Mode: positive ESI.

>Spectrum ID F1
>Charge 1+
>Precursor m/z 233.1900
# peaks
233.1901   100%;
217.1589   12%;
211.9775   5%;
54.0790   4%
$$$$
Tentative composition C16H25O+. It comes off at 5.8 min.
Structure candidates for C16H24O [M+H]+, most likely first: 0.11 C=C1CCCC2(C)C1CCC2C(C)C=CC=O | 0.05 1-(2,6,6-Trimethyl-2-cyclohexen-1-yl)-1,6-heptadien-3-one, C=CCCC(=O)C=CC1C(C)=CCCC1(C)C | 0.04 4-[(4-tert-butylphenyl)methyl]oxane, CC(C)(C)c1ccc(CC2CCOCC2)cc1 | 0.80 not listed

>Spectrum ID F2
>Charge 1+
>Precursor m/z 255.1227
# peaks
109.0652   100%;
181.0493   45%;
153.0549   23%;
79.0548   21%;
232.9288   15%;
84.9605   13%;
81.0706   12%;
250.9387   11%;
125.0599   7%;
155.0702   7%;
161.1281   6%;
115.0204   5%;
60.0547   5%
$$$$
Main product ions: 181.0493 C9H9O4+, 153.0549 C8H9O3+, 109.0652 C7H9O+, 79.0548 C6H7+. Ion C13H19O5+, likely [M+H]+ of C13H18O5; structure open. It comes off at 5.9 min.

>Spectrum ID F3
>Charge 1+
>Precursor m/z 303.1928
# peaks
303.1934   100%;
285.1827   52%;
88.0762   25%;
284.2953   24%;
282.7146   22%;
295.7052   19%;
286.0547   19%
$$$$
Tentative composition C17H28NaO3+. A better scan would help confirm this. It comes off at 5.8 min.

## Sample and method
Organism: Rattus norvegicus
Acquired on: Q Exactive
Material: blood plasma
Extract: methanol-water methanol-water (4:1)
Latitude and longitude as deposited: 42.06 N, 87.67 W
Strain: Sprague Dawley
Method: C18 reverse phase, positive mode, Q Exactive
Time: time point 4
Treatment: control diet
Sleep: ad libitum
Study: ONR Primary - Stool and Plasma
MassIVE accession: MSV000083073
